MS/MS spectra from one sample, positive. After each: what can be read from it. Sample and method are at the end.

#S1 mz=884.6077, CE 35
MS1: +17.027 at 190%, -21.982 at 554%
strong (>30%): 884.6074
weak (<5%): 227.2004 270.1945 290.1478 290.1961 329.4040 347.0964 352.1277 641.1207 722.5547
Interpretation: Tentative composition C46H87NNaO13+. This scan alone may not settle the call. Retention time: 6.4 min.
Assigned peaks: m/z 227.2004 C14H27O2+; m/z 270.1945 C17H27NaO+•; m/z 290.1961 C14H28NO5+; m/z 722.5547 C40H77NNaO8+; m/z 884.6074 C46H87NNaO13+ precursor

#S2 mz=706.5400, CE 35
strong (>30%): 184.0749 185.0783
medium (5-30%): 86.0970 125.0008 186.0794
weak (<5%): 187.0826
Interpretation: Probably PC 30:0, C38H76NO8P, as [M+H]+. This scan alone may not settle the call. The spectrum may be mixed. Retention time: 6.4 min.
Assigned peaks: m/z 86.0970 C5H12N+; m/z 125.0008 C2H6O4P+; m/z 184.0749 C12H10NO+

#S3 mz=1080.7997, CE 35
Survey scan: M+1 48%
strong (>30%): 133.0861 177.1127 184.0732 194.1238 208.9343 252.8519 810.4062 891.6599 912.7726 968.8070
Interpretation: Formula: undetermined. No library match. Retention time: 6.4 min.

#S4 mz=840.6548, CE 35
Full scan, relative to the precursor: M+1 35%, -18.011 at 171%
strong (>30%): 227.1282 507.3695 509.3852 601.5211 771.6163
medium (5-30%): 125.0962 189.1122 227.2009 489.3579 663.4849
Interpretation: Small ions: 125.0962 C8H13O+. Formula: undetermined. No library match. Retention time: 6.4 min.

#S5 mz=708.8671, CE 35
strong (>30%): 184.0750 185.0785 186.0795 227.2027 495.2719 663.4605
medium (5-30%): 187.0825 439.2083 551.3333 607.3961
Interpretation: Formula: undetermined. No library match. Retention time: 6.4 min.

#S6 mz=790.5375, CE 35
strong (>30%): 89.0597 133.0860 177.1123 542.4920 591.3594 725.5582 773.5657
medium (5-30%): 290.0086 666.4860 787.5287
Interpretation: Small ions: 89.0597 C4H9O2+. Often a marker: 89.0597 (polyethylene glycol unit); isomers are possible. Formula: undetermined. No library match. Retention time: 6.4 min.

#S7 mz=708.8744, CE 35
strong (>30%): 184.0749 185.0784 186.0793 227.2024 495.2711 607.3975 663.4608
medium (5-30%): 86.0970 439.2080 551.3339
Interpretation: Small ions: 86.0970 C5H12N+. Formula: undetermined. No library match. Retention time: 6.4 min.

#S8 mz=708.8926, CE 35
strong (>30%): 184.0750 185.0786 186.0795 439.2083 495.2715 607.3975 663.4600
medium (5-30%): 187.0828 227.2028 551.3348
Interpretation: Formula: undetermined. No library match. The spectrum may be mixed. Retention time: 6.4 min.

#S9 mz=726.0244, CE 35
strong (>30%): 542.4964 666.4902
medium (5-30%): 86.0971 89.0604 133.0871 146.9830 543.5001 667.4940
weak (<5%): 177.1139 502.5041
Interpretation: Small ions: 89.0604 C4H9O2+, 86.0971 C5H12N+. Often a marker: 86.0971 (leucine or isoleucine immonium); isomers are possible. Formula: undetermined. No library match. The spectrum may be mixed. Retention time: 6.5 min.

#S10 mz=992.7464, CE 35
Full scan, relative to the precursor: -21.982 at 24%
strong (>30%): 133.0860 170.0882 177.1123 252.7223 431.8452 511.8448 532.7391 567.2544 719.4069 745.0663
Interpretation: Formula: undetermined. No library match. Retention time: 6.5 min.

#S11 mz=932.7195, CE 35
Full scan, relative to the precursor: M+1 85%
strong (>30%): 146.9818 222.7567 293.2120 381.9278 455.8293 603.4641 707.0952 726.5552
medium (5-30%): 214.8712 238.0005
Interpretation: Formula: undetermined. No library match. Retention time: 6.5 min.

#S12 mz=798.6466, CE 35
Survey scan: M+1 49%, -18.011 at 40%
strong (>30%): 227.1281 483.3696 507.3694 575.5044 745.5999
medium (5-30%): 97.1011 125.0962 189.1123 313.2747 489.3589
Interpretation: Tentative composition C46H88NO9+. Retention time: 6.5 min.
Assigned peaks: m/z 97.1011 C7H13+; m/z 125.0962 C8H13O+; m/z 189.1123 C9H17O4+; m/z 227.1281 C12H19O4+; m/z 313.2747 C19H37O3+; m/z 483.3696 C28H51O6+; m/z 575.5044 C37H67O4+; m/z 745.5999 C46H81O7+ loss of 2 H2O + NH3

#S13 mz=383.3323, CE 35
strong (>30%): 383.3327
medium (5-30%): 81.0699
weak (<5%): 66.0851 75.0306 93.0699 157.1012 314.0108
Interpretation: Tentative composition C27H43O+. Likely class: Steroids and steroid derivatives. Retention time: 6.5 min.
Possible structures (probability): 7-Oxocholesterol, CC(C)CCCC(C)C1CCC2C3C(=O)C=C4CC(O)CCC4(C)C3CCC12C as [M+H-H2O]+: 30%; CC(C)CCCC(C)C1CCC2C3C(C=O)=C4C=CCCC4(C)C3CCC12C as [M+H]+: 11%; CC(C)CCCC(C)C1CCC2C3CC(=O)C4=CC=CCC4(C)C3CCC12C as [M+H]+: 6%; CC(C)CCCC(C)C1CCC2C3C=CC4CC(=O)C=CC4(C)C3CCC12C as [M+H]+: 3%; not listed: 50%
Assigned peaks: m/z 81.0699 C6H9+; m/z 93.0699 C7H9+; m/z 157.1012 C12H13+; m/z 383.3327 C27H43O+ precursor

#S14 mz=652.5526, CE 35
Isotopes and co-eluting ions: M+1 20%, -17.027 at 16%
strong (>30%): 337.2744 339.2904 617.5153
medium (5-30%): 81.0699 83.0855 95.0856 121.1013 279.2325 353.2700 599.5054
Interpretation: Tentative composition C39H74NO6+. Retention time: 6.5 min.
Assigned peaks: m/z 81.0699 C6H9+; m/z 83.0855 C6H11+; m/z 95.0856 C7H11+; m/z 121.1013 C9H13+; m/z 279.2325 C18H31O2+; m/z 337.2744 C21H37O3+; m/z 339.2904 C21H39O3+; m/z 353.2700 C21H37O4+; m/z 599.5054 C39H67O4+ loss of 2 H2O + NH3; m/z 617.5153 C39H69O5+ loss of H2O + NH3

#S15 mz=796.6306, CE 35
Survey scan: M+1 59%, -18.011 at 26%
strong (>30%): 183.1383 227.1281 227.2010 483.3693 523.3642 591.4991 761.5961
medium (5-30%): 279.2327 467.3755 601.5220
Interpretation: Tentative composition C46H86NO9+. Retention time: 6.5 min.
Assigned peaks: m/z 183.1383 C11H19O2+; m/z 227.1281 C12H19O4+; m/z 227.2010 C14H27O2+; m/z 279.2327 C18H31O2+; m/z 483.3693 C28H51O6+; m/z 523.3642 C30H51O7+; m/z 591.4991 C37H67O5+; m/z 761.5961 C46H81O8+ loss of H2O + NH3

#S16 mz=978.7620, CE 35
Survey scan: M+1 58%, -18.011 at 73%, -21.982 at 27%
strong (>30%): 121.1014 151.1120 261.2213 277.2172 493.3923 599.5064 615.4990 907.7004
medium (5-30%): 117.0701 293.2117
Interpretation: Small ions: 151.1120 C10H15O+, 121.1014 C9H13+, 117.0701 C9H9+. Formula: undetermined. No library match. Retention time: 6.5 min.

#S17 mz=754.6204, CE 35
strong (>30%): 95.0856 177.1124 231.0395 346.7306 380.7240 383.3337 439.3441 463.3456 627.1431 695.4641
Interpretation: Tentative composition C44H84NO8+. Some main peaks are unassigned, so the spectrum may be mixed. Retention time: 6.5 min.

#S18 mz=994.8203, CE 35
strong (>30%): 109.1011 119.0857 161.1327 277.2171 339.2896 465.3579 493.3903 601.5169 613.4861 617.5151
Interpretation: Small ions: 161.1327 C12H17+, 119.0857 C9H11+, 109.1011 C8H13+. Formula: undetermined. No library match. The spectrum may be mixed. Retention time: 6.5 min.

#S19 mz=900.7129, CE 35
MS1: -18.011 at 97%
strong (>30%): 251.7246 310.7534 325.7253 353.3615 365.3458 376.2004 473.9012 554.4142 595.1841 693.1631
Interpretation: Tentative composition C58H94NO6+. This scan alone may not settle the call. Some main peaks are unassigned, so the spectrum may be mixed. Retention time: 6.5 min.

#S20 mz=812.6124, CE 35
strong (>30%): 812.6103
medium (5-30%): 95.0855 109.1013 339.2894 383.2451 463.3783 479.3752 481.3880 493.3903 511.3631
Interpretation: Small ions: 109.1013 C8H13+, 95.0855 C7H11+. Formula: undetermined. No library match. Retention time: 6.5 min.

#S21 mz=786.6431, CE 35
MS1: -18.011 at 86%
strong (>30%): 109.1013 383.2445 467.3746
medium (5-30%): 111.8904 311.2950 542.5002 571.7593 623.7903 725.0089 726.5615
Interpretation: Small ions: 109.1013 C8H13+. Formula: undetermined. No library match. Retention time: 6.5 min.

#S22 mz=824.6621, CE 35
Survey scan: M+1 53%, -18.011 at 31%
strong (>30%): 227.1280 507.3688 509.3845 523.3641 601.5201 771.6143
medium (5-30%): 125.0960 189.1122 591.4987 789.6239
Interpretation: Tentative composition C48H90NO9+. Retention time: 6.5 min.
Assigned peaks: m/z 125.0960 C8H13O+; m/z 189.1122 C9H17O4+; m/z 227.1280 C12H19O4+; m/z 507.3688 C30H51O6+; m/z 509.3845 C30H53O6+; m/z 523.3641 C30H51O7+; m/z 591.4987 C37H67O5+; m/z 601.5201 C39H69O4+; m/z 771.6143 C48H83O7+ loss of 2 H2O + NH3; m/z 789.6239 C48H85O8+ loss of H2O + NH3

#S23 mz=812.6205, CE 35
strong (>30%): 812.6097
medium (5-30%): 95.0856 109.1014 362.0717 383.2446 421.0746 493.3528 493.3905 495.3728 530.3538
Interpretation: Small ions: 109.1014 C8H13+, 95.0856 C7H11+. Formula: undetermined. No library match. The spectrum may be mixed. Retention time: 6.5 min.

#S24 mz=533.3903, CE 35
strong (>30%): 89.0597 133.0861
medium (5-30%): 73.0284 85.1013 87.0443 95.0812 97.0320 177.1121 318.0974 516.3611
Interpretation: Small ions: 89.0597 C4H9O2+, 87.0443 C4H7O2+, 85.1013 C6H13+, 73.0284 C3H5O2+. Often a marker: 89.0597 (polyethylene glycol unit); isomers are possible. Formula: undetermined. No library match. The spectrum may be mixed. Retention time: 6.6 min.

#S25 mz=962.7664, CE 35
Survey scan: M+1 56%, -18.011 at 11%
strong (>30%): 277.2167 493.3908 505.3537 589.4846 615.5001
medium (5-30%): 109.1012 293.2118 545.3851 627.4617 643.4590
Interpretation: Tentative composition C57H104NO10+. Retention time: 6.6 min.
Assigned peaks: m/z 109.1012 C8H13+; m/z 277.2167 C18H29O2+; m/z 293.2118 C18H29O3+; m/z 493.3908 C30H53O5+; m/z 505.3537 C30H49O6+; m/z 545.3851 C33H53O6+; m/z 589.4846 C37H65O5+; m/z 615.5001 C39H67O5+

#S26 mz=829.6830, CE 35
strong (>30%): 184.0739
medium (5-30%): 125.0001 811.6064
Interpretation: Tentative composition C47H94N2O7P+. This scan alone may not settle the call. The spectrum may be mixed. Retention time: 6.6 min.
Assigned peaks: m/z 125.0001 C2H6O4P+; m/z 184.0739 C5H15NO4P+

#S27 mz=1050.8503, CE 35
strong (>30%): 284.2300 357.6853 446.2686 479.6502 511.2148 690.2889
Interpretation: Tentative composition C69H112NO6+. Some main peaks are unassigned, so the spectrum may be mixed. Retention time: 6.6 min.

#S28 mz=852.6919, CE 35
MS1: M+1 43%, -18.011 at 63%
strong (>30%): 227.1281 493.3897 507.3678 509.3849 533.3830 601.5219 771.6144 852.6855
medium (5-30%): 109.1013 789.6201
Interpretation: Tentative composition C50H94NO9+. Retention time: 6.6 min.
Assigned peaks: m/z 109.1013 C8H13+; m/z 227.1281 C12H19O4+; m/z 493.3897 C30H53O5+; m/z 507.3678 C30H51O6+; m/z 509.3849 C30H53O6+; m/z 771.6144 C48H83O7+ loss of C2H11NO2; m/z 852.6855 C50H94NO9+ precursor

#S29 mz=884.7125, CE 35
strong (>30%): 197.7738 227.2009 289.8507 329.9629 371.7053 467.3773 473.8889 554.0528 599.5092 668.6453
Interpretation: Formula: undetermined. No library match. Retention time: 6.6 min.

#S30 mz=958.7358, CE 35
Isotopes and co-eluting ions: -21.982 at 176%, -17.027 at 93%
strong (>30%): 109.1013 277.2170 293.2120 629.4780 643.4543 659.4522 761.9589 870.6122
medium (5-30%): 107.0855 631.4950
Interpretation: Small ions: 109.1013 C8H13+, 107.0855 C8H11+. Formula: undetermined. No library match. Retention time: 6.6 min.

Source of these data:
Organism or sample type: Homo sapiens
MS platform: Obitrap ID-X Tribrid
Sample: method: reversed-phase C18, positive ESI, lipidomics; clinical group: deceased body donor; decomposition stage: Fresh; time: 2-10 days (fresh, pre-placement); material: tibial bone
Title: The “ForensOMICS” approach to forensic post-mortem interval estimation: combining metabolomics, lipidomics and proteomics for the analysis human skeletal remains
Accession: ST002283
